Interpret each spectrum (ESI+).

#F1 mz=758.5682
strong (>30%): 478.3706 496.3566 [C28H51NO4P+] 502.3220
medium (5-30%): 479.3674 [C29H52O3P+] 497.3454 498.4665 [C34H60NO+] 503.3149 [C26H48O7P+] 520.3272 521.2875 575.5081 [C37H67O4+] 576.5245 698.5704
weak (<5%): 504.3904
Assignment: Ion formula probably C42H81NO8P+. (p = 0.51). Elutes at 812 s.

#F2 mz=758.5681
strong (>30%): 478.4247 [C30H56NO3+] 496.4005 [C29H54NO5+] 502.3970 [C28H57NO4P+]
medium (5-30%): 479.4227 [C27H60O4P+] 497.4136 [C30H58O3P+] 503.3957 504.3575 520.3942 521.3411 575.5776 [C39H75O2+] 576.5767 698.6088
weak (<5%): 498.4155 574.6045 699.6073
Assignment: Likely the lipid PC 34:2 (C42H80NO8P, [M+H]+). A better scan would help confirm this. (p = 0.78). Elutes at 816 s.

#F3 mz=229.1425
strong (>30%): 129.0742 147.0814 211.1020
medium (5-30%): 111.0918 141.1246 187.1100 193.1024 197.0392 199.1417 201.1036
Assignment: Ion formula probably C12H21O4+. A better scan would help confirm this. Some main peaks are unassigned, so the spectrum may be mixed. Elutes at 819 s.

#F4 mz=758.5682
strong (>30%): 478.4370 [C27H61NO3P+] 496.4250 502.3991 [C28H57NO4P+]
medium (5-30%): 479.4282 497.4277 503.3831 [C28H56O5P+] 504.4082 520.3840 521.3622 [C27H54O7P+] 574.6396 575.5912 576.5766 698.6343
weak (<5%): 498.4515 [C30H60NO4+] 699.6046 700.6102
Assignment: Ion formula probably C42H81NO8P+. A better scan would help confirm this. (p = 0.77). Elutes at 817 s.

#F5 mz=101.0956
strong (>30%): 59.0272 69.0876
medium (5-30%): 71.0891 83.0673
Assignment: Ion formula probably C6H13O+. A better scan would help confirm this. Some main peaks are unassigned, so the spectrum may be mixed. Elutes at 813 s.

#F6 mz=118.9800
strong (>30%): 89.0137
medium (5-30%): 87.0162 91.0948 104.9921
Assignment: Likely inorganic or metal-containing ion. A better scan would help confirm this. (p = 0.78). Elutes at 816 s.

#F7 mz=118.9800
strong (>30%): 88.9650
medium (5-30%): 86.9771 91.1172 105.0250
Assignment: Likely inorganic or metal-containing ion. A better scan would help confirm this. (p = 0.78). Elutes at 815 s.

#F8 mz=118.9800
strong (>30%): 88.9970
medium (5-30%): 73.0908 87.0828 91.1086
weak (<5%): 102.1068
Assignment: Likely inorganic or metal-containing ion. A better scan would help confirm this. (p = 0.78). Elutes at 813 s.

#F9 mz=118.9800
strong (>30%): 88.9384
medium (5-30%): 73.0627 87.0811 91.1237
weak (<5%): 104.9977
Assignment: Likely inorganic or metal-containing ion. A better scan would help confirm this. (p = 0.78). Elutes at 817 s.

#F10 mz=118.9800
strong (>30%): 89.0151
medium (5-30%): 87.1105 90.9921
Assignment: Likely inorganic or metal-containing ion. A better scan would help confirm this. (p = 0.78). Elutes at 812 s.

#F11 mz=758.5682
strong (>30%): 478.3731 496.3732 [C25H55NO6P+] 497.3793 502.3613 [C27H53NO5P+]
medium (5-30%): 479.3925 503.3547 504.3210 520.3323 521.3387 575.5387 [C38H71O3+] 576.5626 698.5350 699.5419
weak (<5%): 498.3891 [C25H57NO6P+]
Assignment: Ion formula probably C42H81NO8P+. A better scan would help confirm this. (p = 0.68). Elutes at 818 s.

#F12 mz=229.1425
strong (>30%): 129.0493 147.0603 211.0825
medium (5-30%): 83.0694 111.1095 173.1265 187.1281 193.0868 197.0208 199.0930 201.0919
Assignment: Ion formula C12H21O4+; adduct and structure open. A better scan would help confirm this. Some main peaks are unassigned, so the spectrum may be mixed. Elutes at 817 s.

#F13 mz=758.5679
strong (>30%): 478.3923 [C29H52NO4+] 496.3897 [C29H55NO3P+] 497.3711 502.3704
medium (5-30%): 479.3961 498.3444 503.3519 [C27H52O6P+] 504.3690 520.3669 521.3054 575.5751 [C39H75O2+] 576.5615 698.6294
weak (<5%): 700.6762
Assignment: A weak lead: PC 34:2, C42H80NO8P, [M+H]+. A better scan would help confirm this. (p = 0.54). Elutes at 815 s.

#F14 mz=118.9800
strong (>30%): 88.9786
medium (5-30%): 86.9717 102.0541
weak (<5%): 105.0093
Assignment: Likely inorganic or metal-containing ion. (p = 0.65). Elutes at 811 s.

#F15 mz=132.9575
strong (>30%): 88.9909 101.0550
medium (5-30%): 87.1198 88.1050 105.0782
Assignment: Likely inorganic or metal-containing ion. A better scan would help confirm this. (p = 0.67). Elutes at 820 s.

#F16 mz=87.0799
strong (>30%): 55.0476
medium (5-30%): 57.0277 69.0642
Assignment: Ion formula C5H11O+; adduct and structure open. A better scan would help confirm this. Some main peaks are unassigned, so the spectrum may be mixed. Elutes at 818 s.

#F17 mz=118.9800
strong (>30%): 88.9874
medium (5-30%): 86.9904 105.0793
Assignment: Likely inorganic or metal-containing ion. A better scan would help confirm this. (p = 0.78). Elutes at 818 s.

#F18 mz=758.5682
strong (>30%): 478.3771 496.3538 [C28H51NO4P+] 502.3745
medium (5-30%): 479.3939 497.3586 498.4167 [C29H56NO5+] 503.3404 504.3468 [C26H51NO6P+] 520.3110 521.3275 [C26H50O8P+] 575.5192 576.5158 698.5892
weak (<5%): 574.5138 700.5745
Assignment: A weak lead: PC 34:2, C42H80NO8P, [M+H]+. A better scan would help confirm this. (p = 0.67). Elutes at 814 s.

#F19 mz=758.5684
strong (>30%): 478.3535 [C28H48NO5+] 496.3412 [C24H51NO7P+] 497.3510 502.3276 [C26H49NO6P+]
medium (5-30%): 479.3578 498.3137 503.3299 504.2871 520.3517 521.2986 575.5114 576.4901 698.6083
weak (<5%): 574.5009 699.5383 [C40H76O7P+ (C2H5NO lost)]
Assignment: Ion formula probably C42H81NO8P+. A better scan would help confirm this. (p = 0.74). Elutes at 813 s.

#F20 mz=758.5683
strong (>30%): 478.3705 496.3720 [C25H55NO6P+] 502.3426
medium (5-30%): 479.3849 [C26H56O5P+] 497.3633 498.3634 503.3611 504.3372 520.3325 521.2975 574.5264 575.5201 576.5189 698.5813 699.5463 700.5143
Assignment: Ion formula probably C42H81NO8P+. A better scan would help confirm this. (p = 0.63). Elutes at 819 s.

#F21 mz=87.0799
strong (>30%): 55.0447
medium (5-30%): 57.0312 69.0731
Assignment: Ion formula probably C5H11O+. A better scan would help confirm this. Some main peaks are unassigned, so the spectrum may be mixed. Elutes at 813 s.

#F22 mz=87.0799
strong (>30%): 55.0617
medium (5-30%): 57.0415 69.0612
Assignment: Ion formula C5H11O+; adduct and structure open. A better scan would help confirm this. Some main peaks are unassigned, so the spectrum may be mixed. Elutes at 814 s.

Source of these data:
Source: Homo sapiens
Instrument: LTQ Orbitrap Velos (Thermo Scientific)
Preparation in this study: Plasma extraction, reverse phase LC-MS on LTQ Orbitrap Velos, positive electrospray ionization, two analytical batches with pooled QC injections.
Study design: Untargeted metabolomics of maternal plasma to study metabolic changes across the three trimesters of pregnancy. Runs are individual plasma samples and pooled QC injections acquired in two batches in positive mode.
Material: maternal plasma
Dataset: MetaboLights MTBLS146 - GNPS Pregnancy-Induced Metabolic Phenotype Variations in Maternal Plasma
